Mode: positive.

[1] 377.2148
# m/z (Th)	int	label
65.067	7
76.030	13
102.090	13
105.033	100	C7H5O+
106.036	22
125.060	10	C7H9O2+
143.138	7
145.044	13
145.102	15	C11H13+
147.118	15	C11H15+
160.012	13
164.071	7
165.064	13
168.979	9
178.007	9
179.132	8
185.135	15
194.116	9
212.846	7
253.943	8
263.147	12
273.099	7
274.107	7
277.170	9
286.088	6
324.223	14
338.215	9
375.278	13
Result: [M+H]+ of C25H28O3; a weak lead is estradiol benzoate, CC12CCC3c4ccc(OC(=O)c5ccccc5)cc4CCC3C1CCC2O or something close to it. (p = 0.55). Retention time: 6.4 min.
Ranked candidates for C25H28O3 [M+H]+: estradiol benzoate, CC12CCC3c4ccc(OC(=O)c5ccccc5)cc4CCC3C1CCC2O (0.21); other (0.79)

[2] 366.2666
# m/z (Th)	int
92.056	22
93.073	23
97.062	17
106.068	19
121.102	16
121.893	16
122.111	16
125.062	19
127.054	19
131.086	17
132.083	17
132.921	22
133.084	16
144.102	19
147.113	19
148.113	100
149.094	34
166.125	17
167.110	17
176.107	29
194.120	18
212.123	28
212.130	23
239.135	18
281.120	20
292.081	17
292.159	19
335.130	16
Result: Ion formula probably C21H36NO4+. A better scan would help confirm this. Much of the strong signal is not assigned to this ion. Retention time: 6.7 min.

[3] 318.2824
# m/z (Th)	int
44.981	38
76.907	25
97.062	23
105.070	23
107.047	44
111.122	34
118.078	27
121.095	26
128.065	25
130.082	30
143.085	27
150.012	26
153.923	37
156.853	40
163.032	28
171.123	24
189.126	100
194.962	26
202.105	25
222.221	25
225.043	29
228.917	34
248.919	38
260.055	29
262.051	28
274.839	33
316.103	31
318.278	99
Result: Ion formula probably C21H36NO+. A better scan would help confirm this. Much of the strong signal is not assigned to this ion. Retention time: 4.2 min.

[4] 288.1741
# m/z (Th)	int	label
116.050	100	C8H6N+ (C8H16N2O2 lost)
117.049	39
117.912	24
131.083	16	C5H11N2O2+ (C11H11N lost)
132.960	13
133.958	12
140.137	14
143.856	14
144.044	31	C9H6NO+ (C7H16N2O lost)
145.049	14
149.012	14
157.102	14	C12H13+ (C4H9N3O2 lost)
160.070	12
160.093	13
171.104	14
172.037	31	C10H6NO2+ (C6H16N2 lost)
176.058	16
185.119	13
186.119	12
187.131	14
195.104	22
199.131	17
210.099	16
211.264	14
215.081	67	C12H11N2O2+ (C4H11N lost)
216.081	15
226.928	14
247.126	16
Result: Ion formula probably C16H22N3O2+. A better scan would help confirm this. (p = 0.59). Retention time: 4.2 min.
Ranked candidates for C16H21N3O2 [M+H]+: N-[2-(diethylamino)ethyl]-2-oxo-1H-quinoline-4-carboxamide, CCN(CC)CCNC(=O)c1cc(=O)[nH]c2ccccc12 (0.26); other (0.74)

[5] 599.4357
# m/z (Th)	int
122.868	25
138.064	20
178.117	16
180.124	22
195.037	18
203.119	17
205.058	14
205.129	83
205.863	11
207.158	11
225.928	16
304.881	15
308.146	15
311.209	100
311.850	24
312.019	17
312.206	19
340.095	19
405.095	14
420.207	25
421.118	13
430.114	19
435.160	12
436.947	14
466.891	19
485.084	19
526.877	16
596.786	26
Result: Ion formula probably C36H56N4NaO2+. This ion alone may not settle the call. Retention time: 3.6 min.

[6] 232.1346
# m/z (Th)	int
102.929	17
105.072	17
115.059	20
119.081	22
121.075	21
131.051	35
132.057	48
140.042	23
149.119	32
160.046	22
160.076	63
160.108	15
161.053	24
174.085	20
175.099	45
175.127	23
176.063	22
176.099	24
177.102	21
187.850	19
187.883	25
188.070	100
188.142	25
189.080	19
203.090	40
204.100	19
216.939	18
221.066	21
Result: [M+H]+ of C14H17NO2; best candidate, uncertain: 7-Diethylamino-4-methylcoumarin, CCN(CC)c1ccc2c(C)cc(=O)oc2c1. Much of the strong signal is not assigned to this ion. Retention time: 5.1 min.

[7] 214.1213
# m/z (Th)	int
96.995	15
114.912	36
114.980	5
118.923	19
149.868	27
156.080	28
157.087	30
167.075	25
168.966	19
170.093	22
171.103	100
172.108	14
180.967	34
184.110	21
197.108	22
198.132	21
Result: Ion formula C12H17NNaO+; adduct and structure open. This ion alone may not settle the call. Retention time: 4.5 min.

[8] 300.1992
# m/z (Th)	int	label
91.055	100	C7H7+
100.075	22	C5H10NO+
105.071	23	C8H9+ (C11H17NO2 lost)
107.030	13
107.050	52	C7H7O+ (C12H19NO lost)
108.053	19
111.066	12
116.062	11
135.079	29	C9H11O+ (C10H15NO lost)
140.975	12
149.092	14
153.062	14
155.083	12	C12H11+ (C7H15NO2 lost)
156.084	11
158.089	11
167.989	14
178.124	52	C11H16NO+ (C8H10O lost)
181.049	13
183.085	11
184.113	13	C13H14N+ (C6H12O2 lost)
187.891	11
198.138	11
199.131	12
206.895	14
209.140	12
242.192	11	C17H24N+ (C2H2O2 lost)
265.837	13
274.186	13
Result: Ion formula probably C19H26NO2+. (p = 0.69). Retention time: 4.0 min.
Ranked candidates for C19H25NO2 [M+H]+: nylidrin, CC(CCc1ccccc1)NC(C)C(O)c1ccc(O)cc1 (0.10); other (0.90)

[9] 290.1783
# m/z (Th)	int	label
44.975	7
60.995	7
91.052	8
93.071	10	C7H9+ (C10H15NO3 lost)
96.080	8	C6H10N+ (C11H14O3 lost)
103.056	4
112.115	7
123.118	7	C9H15+ (C8H9NO3 lost)
124.111	30	C8H14N+ (C9H10O3 lost)
125.114	8
126.108	6
129.083	8
137.968	10
140.144	100	C9H18N+ (C8H6O3 lost)
141.144	11
142.004	5
142.116	7
147.079	13	C10H11O+ (C7H13NO2 lost)
176.111	3
246.157	8
260.169	8
Result: Ion formula probably C17H24NO3+. A better scan would help confirm this. (p = 0.84). Retention time: 3.1 min.

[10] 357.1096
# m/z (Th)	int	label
102.927	22
139.107	28
147.053	22
151.035	25
175.050	22
197.063	33
205.055	22
208.080	25
210.099	37
212.084	22
213.082	22
226.085	34
228.088	43
230.082	33
232.093	100
233.100	38
240.098	38
254.103	48
258.086	44
259.072	33	C13H11N2O4+ (C3H5F3 lost)
270.099	24
271.103	46
272.071	22
276.080	82
278.076	32	C15H11F3NO+ (CH5NO3 lost)
279.085	23
290.100	49
300.180	22
Result: Ion formula probably C16H16F3N2O4+. A better scan would help confirm this. (p = 0.71). Retention time: 5.1 min.
Ranked candidates for C16H15F3N2O4 [M+H]+: Bay K8644, COC(=O)C1=C(C)NC(C)=C([N+](=O)[O-])C1c1ccccc1C(F)(F)F (0.30); COC(O)=C1C(C)=NC(C)=C([N+](=O)[O-])C1c1ccccc1C(F)(F)F (0.09); COC(=O)C1=C(C)NC(c2ccccc2C(F)(F)F)C([N+](=O)[O-])=C1C (0.04); COC(=O)C1=C(C)N=C(C)C([N+](=O)[O-])C1c1ccccc1C(F)(F)F (0.03); other (0.54)

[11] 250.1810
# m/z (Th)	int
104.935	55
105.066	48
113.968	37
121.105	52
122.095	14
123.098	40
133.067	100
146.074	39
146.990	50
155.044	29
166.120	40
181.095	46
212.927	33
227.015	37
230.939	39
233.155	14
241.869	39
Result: Ion formula probably C15H24NO2+. This ion alone may not settle the call. Much of the strong signal is not assigned to this ion. Retention time: 5.8 min.

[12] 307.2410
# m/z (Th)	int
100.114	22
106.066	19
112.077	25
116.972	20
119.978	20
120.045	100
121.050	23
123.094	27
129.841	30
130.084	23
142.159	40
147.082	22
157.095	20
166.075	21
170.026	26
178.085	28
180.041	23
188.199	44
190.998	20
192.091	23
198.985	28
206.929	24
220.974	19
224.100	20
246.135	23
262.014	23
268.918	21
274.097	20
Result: [M+H]+ of C18H30N2O2; best candidate, uncertain: butacaine, CCCCN(CCCC)CCCOC(=O)c1ccc(N)cc1. Much of the strong signal is not assigned to this ion. Retention time: 3.6 min.

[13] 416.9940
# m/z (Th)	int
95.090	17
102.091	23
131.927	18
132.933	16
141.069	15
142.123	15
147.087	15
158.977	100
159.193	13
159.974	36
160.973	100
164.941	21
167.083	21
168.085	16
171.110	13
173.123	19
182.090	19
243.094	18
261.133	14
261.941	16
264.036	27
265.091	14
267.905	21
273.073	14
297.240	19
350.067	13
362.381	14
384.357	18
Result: Reads as inorganic or metal-containing ion. A better scan would help confirm this. (p = 0.60). Retention time: 4.9 min.

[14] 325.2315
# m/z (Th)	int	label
91.018	8
91.055	80	C7H7+
92.057	15
93.063	9
105.070	9	C8H9+
106.873	9
109.067	8
112.075	21	C6H10NO+
115.040	9
120.082	14	C8H10N+
121.087	9
138.032	9
138.090	8	C8H12NO+ (C13H17N lost)
148.114	20
153.018	11
155.025	11
155.079	8
171.081	10	C12H11O+ (C9H18N2 lost)
176.142	14	C12H18N+ (C9H11NO lost)
177.124	8
178.156	8
186.022	9
188.126	9
199.005	9
217.107	8
219.141	8
233.165	100	C14H21N2O+ (C7H8 lost)
234.171	14
Result: [M]+ of C21H29N2O; best candidate, uncertain: Denatonium, CC[N+](CC)(CC(=O)Nc1c(C)cccc1C)Cc1ccccc1. (p = 0.61). Retention time: 3.9 min.
Ranked candidates for C21H29N2O [M]+: Denatonium, CC[N+](CC)(CC(=O)Nc1c(C)cccc1C)Cc1ccccc1 (0.61); other (0.39)

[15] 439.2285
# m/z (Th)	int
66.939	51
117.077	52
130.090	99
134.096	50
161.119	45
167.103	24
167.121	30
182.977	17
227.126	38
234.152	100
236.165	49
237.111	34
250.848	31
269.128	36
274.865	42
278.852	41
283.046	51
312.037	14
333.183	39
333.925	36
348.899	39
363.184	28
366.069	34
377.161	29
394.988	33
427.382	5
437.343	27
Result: Ion formula probably C25H31N2O5+. A better scan would help confirm this. Much of the strong signal is not assigned to this ion. Retention time: 4.3 min.

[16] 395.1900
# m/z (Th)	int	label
116.114	48
127.056	40
132.057	40
137.067	43
151.033	39
159.099	40	C8H15O3+
171.081	100
173.096	62
173.941	39
183.096	45
187.071	56
190.920	52
206.114	53
209.096	44
210.099	49
211.111	44
212.121	44
213.063	42
213.124	42
215.097	41
223.114	75	C13H16FO2+ (C8H12O4 lost)
228.923	41
237.126	57	C14H18FO2+ (C7H10O4 lost)
246.097	40
251.125	40
251.147	47	C11H23O6+ (C10H5F lost)
312.184	39
321.135	39	C17H21O6+ (C4H7F lost)
Result: [M+H]+ of C21H27FO6; best candidate, uncertain: Triamcinolone, CC12C=CC(=O)C=C1CCC1C3CC(O)C(O)(C(=O)CO)C3(C)CC(O)C12F. (p = 0.57). Retention time: 3.4 min.

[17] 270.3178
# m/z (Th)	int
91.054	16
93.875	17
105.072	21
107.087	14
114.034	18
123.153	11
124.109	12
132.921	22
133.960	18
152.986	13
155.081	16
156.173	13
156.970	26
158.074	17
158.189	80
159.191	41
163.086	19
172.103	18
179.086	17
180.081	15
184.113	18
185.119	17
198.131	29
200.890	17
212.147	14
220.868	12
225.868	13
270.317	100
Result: Ion formula probably C18H40N+. A better scan would help confirm this. Much of the strong signal is not assigned to this ion. Retention time: 5.3 min.

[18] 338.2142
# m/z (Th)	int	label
105.070	50	C8H9+
119.085	54	C9H11+
120.082	73	C8H10N+
121.061	56
131.084	41	C10H11+
132.081	40	C9H10N+
142.074	53
143.084	100	C11H11+ (C11H17NO2 lost)
145.101	47	C11H13+ (C11H15NO2 lost)
146.103	47
148.074	95	C9H10NO+ (C13H18O lost)
153.070	50	C12H9+ (C10H19NO2 lost)
155.085	44	C12H11+ (C10H17NO2 lost)
156.093	44
157.101	58	C12H13+ (C10H15NO2 lost)
162.091	49	C10H12NO+ (C12H16O lost)
167.082	56
169.104	46
193.097	87
194.106	44
195.112	44
222.118	47
225.125	44	C16H17O+ (C6H11NO lost)
229.103	42
233.132	47	C18H17+ (C4H11NO2 lost)
253.172	44
310.218	48	C21H28NO+ (CO lost)
338.210	59	precursor
Result: [M+H]+ of C22H27NO2; best candidate, uncertain: Danazol, C#CC1(O)CCC2C3CCC4=Cc5oncc5CC4(C)C3CCC21C. (p = 0.57). Retention time: 5.6 min.
Ranked candidates for C22H27NO2 [M+H]+: Danazol, C#CC1(O)CCC2C3CCC4=Cc5oncc5CC4(C)C3CCC21C (0.57); other (0.43)

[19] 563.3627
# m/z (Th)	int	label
47.932	2
99.045	5	C5H7O2+
147.176	2
165.143	2
181.043	5
183.058	2
197.009	2
202.980	2
217.145	2
223.101	2
236.208	2
239.092	2
242.936	2
275.133	2
291.197	2
293.172	100
294.177	24
295.179	4
460.271	2
488.207	2
561.397	15
563.363	6
Result: Ion formula probably C30H52NaO8+. A better scan would help confirm this. (p = 0.81). Retention time: 6.3 min.

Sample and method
Acquired on: maXis
Preparation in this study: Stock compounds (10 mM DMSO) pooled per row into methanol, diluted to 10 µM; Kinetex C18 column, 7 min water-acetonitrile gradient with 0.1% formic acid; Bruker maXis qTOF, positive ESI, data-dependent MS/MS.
Run details: dose: 10 µM; extract: methanol; run type: standard
Dataset: NIH Pharmacologically Active Library
Repository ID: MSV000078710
